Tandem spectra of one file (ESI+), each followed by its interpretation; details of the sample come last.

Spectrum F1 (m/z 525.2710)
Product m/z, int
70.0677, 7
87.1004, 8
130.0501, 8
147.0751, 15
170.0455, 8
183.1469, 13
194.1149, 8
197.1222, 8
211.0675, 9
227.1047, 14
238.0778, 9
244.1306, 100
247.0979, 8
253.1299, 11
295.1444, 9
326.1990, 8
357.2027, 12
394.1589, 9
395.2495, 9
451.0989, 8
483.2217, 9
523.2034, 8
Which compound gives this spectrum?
Likely formula C23H36N6O8 ([M+H]+, ion C23H37N6O8+). A better scan would help confirm this. (p = 0.71). tR 2.3 min.
Peak formulas, by exact mass: 483.2217 C20H31N6O8+; 394.1589 C18H24N3O7+; 238.0778 C5H12N5O6+; 211.0675 C4H11N4O6+; 197.1222 C5H17N4O4+; 130.0501 C5H8NO3+

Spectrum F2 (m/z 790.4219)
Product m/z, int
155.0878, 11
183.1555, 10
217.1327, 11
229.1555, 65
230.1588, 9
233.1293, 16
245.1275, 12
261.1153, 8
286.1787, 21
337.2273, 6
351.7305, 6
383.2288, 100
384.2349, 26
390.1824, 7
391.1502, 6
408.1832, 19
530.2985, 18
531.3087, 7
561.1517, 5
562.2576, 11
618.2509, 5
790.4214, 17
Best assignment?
Tentatively CCC(C)C(NC(=O)C1CCCN1C(=O)CNC(=O)C1CCCN1C(=O)C(Cc1ccccc1)NC(=O)C1CCCN1C(=O)C(N)Cc1ccc(O)cc1)C(=O)O or a related isomer (C41H55N7O9, [M+H]+). (p = 0.63). tR 3.0 min.
Peak formulas, by exact mass: 790.4214 C41H56N7O9+ precursor; 245.1275 C14H17N2O2+; 233.1293 C13H17N2O2+; 229.1555 C11H21N2O3+; 217.1327 C13H17N2O+
Ranked candidates for C41H55N7O9 [M+H]+: CCC(C)C(NC(=O)C1CCCN1C(=O)CNC(=O)C1CCCN1C(=O)C(Cc1ccccc1)NC(=O)C1CCCN1C(=O)C(N)Cc1ccc(O)cc1)C(=O)O (63%); not listed (37%)

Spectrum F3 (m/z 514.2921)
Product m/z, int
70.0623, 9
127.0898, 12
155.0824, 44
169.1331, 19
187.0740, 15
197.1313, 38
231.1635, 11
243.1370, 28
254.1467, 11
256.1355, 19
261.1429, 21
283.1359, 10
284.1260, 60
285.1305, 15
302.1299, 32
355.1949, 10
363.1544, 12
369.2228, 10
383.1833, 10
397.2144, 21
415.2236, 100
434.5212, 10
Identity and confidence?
Likely formula C23H39N5O8 ([M+H]+, ion C23H40N5O8+). A better scan would help confirm this. (p = 0.86). tR 2.3 min.
Peak formulas, by exact mass: 383.1833 C18H27N2O7+; 363.1544 C13H23N4O8+; 302.1299 C7H20N5O8+; 284.1260 C12H18N3O5+; 283.1359 C11H23O8+; 261.1429 C11H21N2O5+; 256.1355 C16H18NO2+; 254.1467 C7H20N5O5+; 243.1370 C16H19O2+; 197.1313 C15H17+; 169.1331 C9H17N2O+; 155.0824 C7H11N2O2+

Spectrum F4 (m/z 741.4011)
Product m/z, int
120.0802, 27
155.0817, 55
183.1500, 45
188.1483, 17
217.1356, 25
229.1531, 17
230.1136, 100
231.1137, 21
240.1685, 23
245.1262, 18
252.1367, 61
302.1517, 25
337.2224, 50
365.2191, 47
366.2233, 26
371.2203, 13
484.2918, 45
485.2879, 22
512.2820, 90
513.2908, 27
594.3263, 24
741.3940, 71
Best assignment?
Tentative composition C36H53N8O9+. A better scan would help confirm this. (p = 0.74). tR 2.7 min.
Peak formulas, by exact mass: 741.3940 C36H53N8O9+ precursor; 217.1356 C13H17N2O+; 183.1500 C10H19N2O+; 155.0817 C7H11N2O2+; 120.0802 C8H10N+
Ranked candidates for C36H52N8O9 [M+H]+: CCC(C)C(NC(=O)C1CCCN1C(=O)CNC(=O)C1CCCN1C(=O)C(N)Cc1ccccc1)C(=O)N1CCCC1C(=O)NC(CC(N)=O)C(=O)O (39%); not listed (61%)

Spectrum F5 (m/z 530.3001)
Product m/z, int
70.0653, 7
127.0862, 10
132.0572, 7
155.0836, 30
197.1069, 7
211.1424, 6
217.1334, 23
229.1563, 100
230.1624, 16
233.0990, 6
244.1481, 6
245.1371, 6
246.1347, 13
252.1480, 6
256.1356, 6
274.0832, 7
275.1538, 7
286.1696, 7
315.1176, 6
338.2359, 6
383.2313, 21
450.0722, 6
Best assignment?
Tentatively CCC(C)C(NC(=O)C1CCCN1C(=O)CNC(=O)C1CCCN1C(=O)C(N)Cc1ccccc1)C(=O)O or a related isomer (C27H39N5O6, [M+H]+). Likely class: Polypeptides. A better scan would help confirm this. (p = 0.52). tR 2.6 min.
Peak formulas, by exact mass: 286.1696 C8H24N5O6+; 275.1538 C19H19N2+; 256.1356 C16H18NO2+; 217.1334 C13H17N2O+; 197.1069 C13H13N2+; 155.0836 C12H11+; 127.0862 C6H11N2O+; 70.0653 C4H8N+
Ranked candidates for C27H39N5O6 [M+H]+: CCC(C)C(NC(=O)C1CCCN1C(=O)CNC(=O)C1CCCN1C(=O)C(N)Cc1ccccc1)C(=O)O (33%); CC(C)CC(NC(=O)C1CCCN1C(=O)CNC(=O)C1CCCN1C(=O)C(N)Cc1ccccc1)C(=O)O (in silico) (7%); CCC(C)C(NC(=O)C1CCCN1C(=O)C(Cc1ccccc1)NC(=O)C1CCCN1C(=O)CN)C(=O)O (3%); not listed (57%)

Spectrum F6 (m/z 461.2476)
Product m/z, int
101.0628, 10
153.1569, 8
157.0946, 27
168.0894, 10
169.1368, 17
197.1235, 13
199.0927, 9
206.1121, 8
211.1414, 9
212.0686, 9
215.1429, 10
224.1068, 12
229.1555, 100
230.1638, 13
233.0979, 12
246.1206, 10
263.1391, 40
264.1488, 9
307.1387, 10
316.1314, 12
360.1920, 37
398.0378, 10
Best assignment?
Likely formula C20H36N4O6S ([M+H]+, ion C20H37N4O6S+). A better scan would help confirm this. (p = 0.80). tR 2.5 min.
Peak formulas, by exact mass: 316.1314 C13H22N3O4S+; 307.1387 C17H23O3S+; 264.1488 C17H18N3+; 263.1391 C14H19N2O3+; 230.1638 C14H20N3+; 229.1555 C11H21N2O3+; 215.1429 C15H19O+; 211.1414 C6H19N4O4+; 206.1121 C7H16N3O4+; 199.0927 C5H15N2O6+; 197.1235 C5H17N4O4+
Ranked candidates for C20H36N4O6S [M+H]+: CCC(C)C(NC(=O)C1CCCN1C(=O)C(CCSC)NC(=O)C(N)C(C)O)C(=O)O (in silico) (8%); CSCCC(NC(=O)C(N)C(C)O)C(=O)N1CCCC1C(=O)NC(CC(C)C)C(=O)O (in silico) (4%); not listed (88%)

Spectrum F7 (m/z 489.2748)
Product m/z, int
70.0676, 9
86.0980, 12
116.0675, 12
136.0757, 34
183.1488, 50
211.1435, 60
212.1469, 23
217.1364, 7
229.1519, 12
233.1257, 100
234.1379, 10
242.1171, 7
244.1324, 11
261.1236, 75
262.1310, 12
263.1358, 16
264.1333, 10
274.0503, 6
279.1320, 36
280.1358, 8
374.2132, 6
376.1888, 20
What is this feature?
Tentatively CC(C)CC(N)C(=O)N1CCCC1C(=O)NC(Cc1ccc(O)cc1)C(=O)N1CCCC1C(=O)O or a related isomer (C25H36N4O6, [M+H]+). Likely class: Polypeptides. (p = 0.52). tR 2.5 min.
Peak formulas, by exact mass: 264.1333 C13H18N3O3+; 261.1236 C14H17N2O3+; 244.1324 C15H18NO2+; 242.1171 C15H16NO2+; 229.1519 C11H21N2O3+; 211.1435 C11H19N2O2+; 183.1488 C10H19N2O+; 136.0757 C8H10NO+; 86.0980 C5H12N+
Ranked candidates for C25H36N4O6 [M+H]+: CC(C)CC(N)C(=O)N1CCCC1C(=O)NC(Cc1ccc(O)cc1)C(=O)N1CCCC1C(=O)O (34%); CCC(C)C(N)C(=O)N1CCCC1C(=O)NC(Cc1ccc(O)cc1)C(=O)N1CCCC1C(=O)O (in silico) (6%); not listed (60%)

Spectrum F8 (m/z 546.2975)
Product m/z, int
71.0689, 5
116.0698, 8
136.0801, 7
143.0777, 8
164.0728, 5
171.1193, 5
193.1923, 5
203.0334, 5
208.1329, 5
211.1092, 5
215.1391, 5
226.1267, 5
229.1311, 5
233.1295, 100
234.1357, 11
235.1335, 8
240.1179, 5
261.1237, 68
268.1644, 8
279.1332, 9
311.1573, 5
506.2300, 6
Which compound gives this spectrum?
Tentatively CC(N)C(=O)NC(C(=O)N1CCCC1C(=O)NC(Cc1ccc(O)cc1)C(=O)N1CCCC1C(=O)O)C(C)C or a related isomer (C27H39N5O7, [M+H]+). Likely class: Polypeptides. A better scan would help confirm this. (p = 0.52). tR 2.4 min.
Peak formulas, by exact mass: 279.1332 C14H19N2O4+; 261.1237 C14H17N2O3+; 240.1179 C7H18N3O6+; 233.1295 C13H17N2O2+; 226.1267 C8H20NO6+; 215.1391 C10H19N2O3+; 208.1329 C12H18NO2+; 116.0698 C5H10NO2+
Ranked candidates for C27H39N5O7 [M+H]+: CC(N)C(=O)NC(C(=O)N1CCCC1C(=O)NC(Cc1ccc(O)cc1)C(=O)N1CCCC1C(=O)O)C(C)C (52%); not listed (48%)

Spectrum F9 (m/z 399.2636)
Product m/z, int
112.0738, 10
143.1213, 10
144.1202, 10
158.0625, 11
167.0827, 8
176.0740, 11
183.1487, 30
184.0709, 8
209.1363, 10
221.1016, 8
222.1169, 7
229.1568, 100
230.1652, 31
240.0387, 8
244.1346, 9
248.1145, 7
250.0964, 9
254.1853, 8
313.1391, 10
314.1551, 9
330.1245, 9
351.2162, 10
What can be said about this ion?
Tentative composition C19H35N4O5+. A better scan would help confirm this. (p = 0.83). tR 2.3 min.
Peak formulas, by exact mass: 254.1853 C13H24N3O2+; 184.0709 C7H10N3O3+; 183.1487 C10H19N2O+; 167.0827 C8H11N2O2+
Ranked candidates for C19H34N4O5 [M+H]+: CCC(C)C(NC(=O)C1CCCN1C(=O)C(NC(=O)C(C)N)C(C)C)C(=O)O (15%); not listed (85%)

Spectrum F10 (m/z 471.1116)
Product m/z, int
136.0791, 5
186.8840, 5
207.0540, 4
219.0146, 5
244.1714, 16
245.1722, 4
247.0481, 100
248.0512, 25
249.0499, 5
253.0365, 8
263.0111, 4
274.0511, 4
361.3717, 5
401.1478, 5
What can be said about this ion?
Tentative composition C26H16N4NaO4+. A better scan would help confirm this. (p = 0.76). tR 3.4 min.

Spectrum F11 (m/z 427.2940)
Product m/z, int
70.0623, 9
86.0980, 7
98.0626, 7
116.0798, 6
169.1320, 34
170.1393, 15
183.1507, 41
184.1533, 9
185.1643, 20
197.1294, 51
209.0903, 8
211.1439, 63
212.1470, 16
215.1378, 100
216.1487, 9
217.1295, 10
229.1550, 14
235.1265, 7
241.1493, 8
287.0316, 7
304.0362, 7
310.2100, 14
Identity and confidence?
Likely formula C21H38N4O5 ([M+H]+, ion C21H39N4O5+). A better scan would help confirm this. (p = 0.90). tR 2.5 min.
Peak formulas, by exact mass: 310.2100 C16H28N3O3+; 241.1493 C7H21N4O5+; 235.1265 C9H19N2O5+; 229.1550 C11H21N2O3+; 217.1295 C8H17N4O3+; 216.1487 C13H18N3+; 215.1378 C10H19N2O3+; 211.1439 C11H19N2O2+; 197.1294 C10H17N2O2+; 185.1643 C10H21N2O+; 183.1507 C10H19N2O+; 169.1320 C9H17N2O+; 86.0980 C5H12N+
Ranked candidates for C21H38N4O5 [M+H]+: CC(C)CC(N)C(=O)NC(C(=O)N1CCCC1C(=O)NC(C(=O)O)C(C)C)C(C)C (in silico) (4%); CC(C)CC(NC(=O)C(N)C(C)C)C(=O)N1CCCC1C(=O)NC(C(=O)O)C(C)C (3%); CCC(C)C(N)C(=O)NC(C(=O)N1CCCC1C(=O)NC(C(=O)O)C(C)C)C(C)C (in silico) (3%); CCC(C)C(NC(=O)C(N)C(C)C)C(=O)N1CCCC1C(=O)NC(C(=O)O)C(C)C (in silico) (3%); not listed (87%)

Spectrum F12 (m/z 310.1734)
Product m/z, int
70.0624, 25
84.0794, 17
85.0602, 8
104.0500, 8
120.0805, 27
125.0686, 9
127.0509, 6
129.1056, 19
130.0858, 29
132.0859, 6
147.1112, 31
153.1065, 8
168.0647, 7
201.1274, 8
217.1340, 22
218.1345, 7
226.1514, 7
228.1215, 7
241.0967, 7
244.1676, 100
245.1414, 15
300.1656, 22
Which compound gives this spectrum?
Tentative composition C19H21FN3+. A better scan would help confirm this. Much of the strong signal is not assigned to this ion. tR 2.4 min.

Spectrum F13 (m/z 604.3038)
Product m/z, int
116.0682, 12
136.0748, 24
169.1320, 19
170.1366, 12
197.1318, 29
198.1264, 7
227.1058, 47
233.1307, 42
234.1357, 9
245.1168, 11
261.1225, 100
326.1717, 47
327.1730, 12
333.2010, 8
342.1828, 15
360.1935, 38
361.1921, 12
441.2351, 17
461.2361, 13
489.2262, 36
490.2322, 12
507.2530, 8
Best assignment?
[M+H]+ of C29H41N5O9; probably beta-casochemotide-1, CC(C)C(NC(=O)C1CCCN1C(=O)C(N)Cc1ccc(O)cc1)C(=O)NC(CCC(=O)O)C(=O)N1CCCC1C(=O)O or a near isomer. Likely class: Polypeptides. (p = 0.71). tR 2.3 min.
Peak formulas, by exact mass: 489.2262 C25H33N2O8+; 461.2361 C23H33N4O6+; 342.1828 C19H24N3O3+; 333.2010 C15H29N2O6+; 261.1225 C14H17N2O3+; 245.1168 C15H17O3+; 227.1058 C15H15O2+; 198.1264 C14H16N+; 197.1318 C15H17+; 136.0748 C8H10NO+
Ranked candidates for C29H41N5O9 [M+H]+: beta-casochemotide-1, CC(C)C(NC(=O)C1CCCN1C(=O)C(N)Cc1ccc(O)cc1)C(=O)NC(CCC(=O)O)C(=O)N1CCCC1C(=O)O (71%); not listed (29%)

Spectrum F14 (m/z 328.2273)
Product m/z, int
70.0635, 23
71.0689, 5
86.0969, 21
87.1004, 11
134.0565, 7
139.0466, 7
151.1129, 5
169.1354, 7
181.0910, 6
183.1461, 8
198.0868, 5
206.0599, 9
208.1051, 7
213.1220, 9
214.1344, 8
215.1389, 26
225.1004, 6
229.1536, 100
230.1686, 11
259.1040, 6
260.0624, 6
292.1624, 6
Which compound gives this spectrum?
Likely formula C16H29N3O4 ([M+H]+, ion C16H30N3O4+). A better scan would help confirm this. (p = 0.72). tR 2.2 min.
Peak formulas, by exact mass: 229.1536 C11H21N2O3+; 215.1389 C10H19N2O3+; 214.1344 C13H16N3+; 213.1220 C10H17N2O3+; 198.0868 C8H12N3O3+; 169.1354 C9H17N2O+; 151.1129 C10H15O+; 134.0565 C3H8N3O3+; 86.0969 C5H12N+; 70.0635 C4H8N+
Ranked candidates for C16H29N3O4 [M+H]+: Ile-Pro-Val, CCC(C)C(N)C(=O)N1CCCC1C(=O)NC(C(=O)O)C(C)C (17%); CCC(C)C(NC(=O)C1CCCN1C(=O)C(N)C(C)C)C(=O)O (7%); Leu-Pro-Val, CC(C)CC(N)C(=O)N1CCCC1C(=O)NC(C(=O)O)C(C)C (5%); not listed (71%)

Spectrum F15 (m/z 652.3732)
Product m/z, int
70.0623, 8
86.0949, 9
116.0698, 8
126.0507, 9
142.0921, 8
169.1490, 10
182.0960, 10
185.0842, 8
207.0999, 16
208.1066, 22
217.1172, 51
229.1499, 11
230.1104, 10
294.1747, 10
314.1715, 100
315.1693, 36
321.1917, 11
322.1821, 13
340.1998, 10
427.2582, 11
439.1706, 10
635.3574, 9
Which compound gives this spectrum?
Likely formula C30H49N7O9 ([M+H]+, ion C30H50N7O9+). A better scan would help confirm this. (p = 0.81). tR 2.2 min.
Peak formulas, by exact mass: 439.1706 C20H27N2O9+; 182.0960 C13H12N+; 86.0949 C5H12N+
Ranked candidates for C30H49N7O9 [M+H]+: CC(C)CC(NC(=O)C1CCCN1C(=O)C(N)CCC(N)=O)C(=O)N1CCCC1C(=O)N1CCCC1C(=O)NC(C(=O)O)C(C)O (in silico) (11%); not listed (89%)

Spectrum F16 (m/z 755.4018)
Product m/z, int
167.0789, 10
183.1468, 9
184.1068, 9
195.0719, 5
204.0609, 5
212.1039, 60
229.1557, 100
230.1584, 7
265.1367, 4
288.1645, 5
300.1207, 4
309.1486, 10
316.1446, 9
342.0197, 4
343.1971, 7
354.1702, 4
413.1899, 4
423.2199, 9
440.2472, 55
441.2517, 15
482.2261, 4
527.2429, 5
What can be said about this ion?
Likely formula C33H54N8O12 ([M+H]+, ion C33H55N8O12+). (p = 0.87). tR 2.6 min.
Peak formulas, by exact mass: 229.1557 C11H21N2O3+; 212.1039 C9H14N3O3+

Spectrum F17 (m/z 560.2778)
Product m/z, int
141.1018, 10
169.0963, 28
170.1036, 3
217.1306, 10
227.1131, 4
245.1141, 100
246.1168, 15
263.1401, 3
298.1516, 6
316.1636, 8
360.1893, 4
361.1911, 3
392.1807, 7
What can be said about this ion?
[M+H]+ of C27H37N5O8; probably CC(N)C(=O)N1CCCC1C(=O)NC(Cc1ccccc1)C(=O)N1CCCC1C(=O)NC(CCC(=O)O)C(=O)O or a near isomer. (p = 0.75). tR 2.4 min.
Peak formulas, by exact mass: 245.1141 C10H17N2O5+; 217.1306 C8H17N4O3+; 169.0963 C8H13N2O2+; 141.1018 C7H13N2O+
Ranked candidates for C27H37N5O8 [M+H]+: CC(N)C(=O)N1CCCC1C(=O)NC(Cc1ccccc1)C(=O)N1CCCC1C(=O)NC(CCC(=O)O)C(=O)O (75%); not listed (25%)

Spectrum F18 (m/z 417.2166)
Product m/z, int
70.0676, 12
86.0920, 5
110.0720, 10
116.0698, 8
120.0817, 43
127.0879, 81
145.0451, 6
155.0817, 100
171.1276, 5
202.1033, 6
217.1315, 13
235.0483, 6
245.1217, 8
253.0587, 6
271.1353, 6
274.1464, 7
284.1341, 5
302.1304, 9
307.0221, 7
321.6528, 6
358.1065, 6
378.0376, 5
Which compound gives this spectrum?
Tentative composition C21H29N4O5+. A better scan would help confirm this. (p = 0.74). tR 2.5 min.
Peak formulas, by exact mass: 302.1304 C19H16N3O+; 253.0587 C9H9N4O5+; 245.1217 C9H17N4O4+; 235.0483 C9H7N4O4+; 155.0817 C7H11N2O2+; 127.0879 C6H11N2O+; 120.0817 C8H10N+; 116.0698 C5H10NO2+; 110.0720 C5H8N3+
Ranked candidates for C21H28N4O5 [M+H]+: NC(Cc1ccccc1)C(=O)N1CCCC1C(=O)NCC(=O)N1CCCC1C(=O)O (20%); NCC(=O)N1CCCC1C(=O)NC(Cc1ccccc1)C(=O)N1CCCC1C(=O)O (in silico) (4%); not listed (76%)

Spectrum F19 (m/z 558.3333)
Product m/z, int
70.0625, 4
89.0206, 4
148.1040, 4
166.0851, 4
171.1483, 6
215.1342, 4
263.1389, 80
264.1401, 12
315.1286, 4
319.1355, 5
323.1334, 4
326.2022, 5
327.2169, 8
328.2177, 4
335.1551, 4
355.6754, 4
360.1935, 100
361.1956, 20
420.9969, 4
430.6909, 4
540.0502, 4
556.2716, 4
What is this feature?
[M+H]+ of C29H43N5O6; probably CC(C)C(N)C(=O)NC(C(=O)N1CCCC1C(=O)N1CCCC1C(=O)NC(Cc1ccccc1)C(=O)O)C(C)C or a near isomer. Likely class: Polypeptides. (p = 0.75). tR 2.7 min.
Peak formulas, by exact mass: 360.1935 C19H26N3O4+; 326.2022 C11H28N5O6+; 263.1389 C14H19N2O3+; 171.1483 C9H19N2O+; 166.0851 C9H12NO2+
Ranked candidates for C29H43N5O6 [M+H]+: CC(C)C(N)C(=O)NC(C(=O)N1CCCC1C(=O)N1CCCC1C(=O)NC(Cc1ccccc1)C(=O)O)C(C)C (75%); not listed (25%)

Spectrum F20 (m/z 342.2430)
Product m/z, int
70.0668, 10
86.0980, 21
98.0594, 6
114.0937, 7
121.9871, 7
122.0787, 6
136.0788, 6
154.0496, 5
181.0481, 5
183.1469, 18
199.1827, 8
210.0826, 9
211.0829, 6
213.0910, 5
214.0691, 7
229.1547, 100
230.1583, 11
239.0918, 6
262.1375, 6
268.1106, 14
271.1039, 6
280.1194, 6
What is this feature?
Likely formula C17H31N3O4 ([M+H]+, ion C17H32N3O4+). A better scan would help confirm this. (p = 0.72). tR 2.4 min.
Peak formulas, by exact mass: 229.1547 C11H21N2O3+; 199.1827 C11H23N2O+; 154.0496 C7H8NO3+; 98.0594 C5H8NO+; 86.0980 C5H12N+; 70.0668 C4H8N+
Ranked candidates for C17H31N3O4 [M+H]+: diprotin A, CCC(C)C(N)C(=O)N1CCCC1C(=O)NC(C(=O)O)C(C)CC (18%); CCC(C)C(N)C(=O)N1CCC(C(=O)NC(C(=O)O)C(C)C)CC1 (5%); CC(C)CC(N)C(=O)N1CCC(C(=O)NC(C(=O)O)C(C)C)CC1 (4%); not listed (73%)

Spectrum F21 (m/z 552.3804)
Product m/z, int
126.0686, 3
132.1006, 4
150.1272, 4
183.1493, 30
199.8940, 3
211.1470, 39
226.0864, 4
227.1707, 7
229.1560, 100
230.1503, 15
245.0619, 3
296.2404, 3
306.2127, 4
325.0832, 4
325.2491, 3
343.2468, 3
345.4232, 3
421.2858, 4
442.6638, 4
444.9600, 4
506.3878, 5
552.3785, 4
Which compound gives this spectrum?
Tentative composition C28H50N5O6+. (p = 0.58). tR 3.0 min.
Peak formulas, by exact mass: 552.3785 C28H50N5O6+ precursor; 230.1503 C10H20N3O3+; 211.1470 C16H19+; 183.1493 C10H19N2O+
Ranked candidates for C28H49N5O6 [M+H]+: CCC(C)C(N)C(=O)N1CCCC1C(=O)NC(C(=O)N1CCCC1C(=O)NC(C(=O)O)C(C)CC)C(C)CC (in silico) (11%); not listed (89%)

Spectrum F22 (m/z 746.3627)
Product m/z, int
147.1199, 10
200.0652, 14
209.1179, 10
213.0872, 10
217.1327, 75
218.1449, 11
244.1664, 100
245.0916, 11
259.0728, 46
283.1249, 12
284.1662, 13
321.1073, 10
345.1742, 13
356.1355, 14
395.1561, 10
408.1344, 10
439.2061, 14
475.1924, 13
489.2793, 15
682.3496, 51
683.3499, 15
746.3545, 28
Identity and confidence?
Likely formula C35H51N7O9S ([M+H]+, ion C35H52N7O9S+). A better scan would help confirm this. (p = 0.76). tR 2.3 min.
Peak formulas, by exact mass: 746.3545 C35H52N7O9S+ precursor; 244.1664 C11H22N3O3+; 217.1327 C13H17N2O+; 147.1199 C8H19S+
Ranked candidates for C35H51N7O9S [M+H]+: CS(=O)CCC(NC(=O)C1CCC(=O)N1)C(=O)N1CCCC1C(=O)NC(Cc1ccccc1)C(=O)N1CCCC1C(=O)NC(CCCCN)C(=O)O (in silico) (14%); not listed (86%)

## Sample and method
Organism or sample type: Pseudomonas aeruginosa
Instrument: microTOF LC
Study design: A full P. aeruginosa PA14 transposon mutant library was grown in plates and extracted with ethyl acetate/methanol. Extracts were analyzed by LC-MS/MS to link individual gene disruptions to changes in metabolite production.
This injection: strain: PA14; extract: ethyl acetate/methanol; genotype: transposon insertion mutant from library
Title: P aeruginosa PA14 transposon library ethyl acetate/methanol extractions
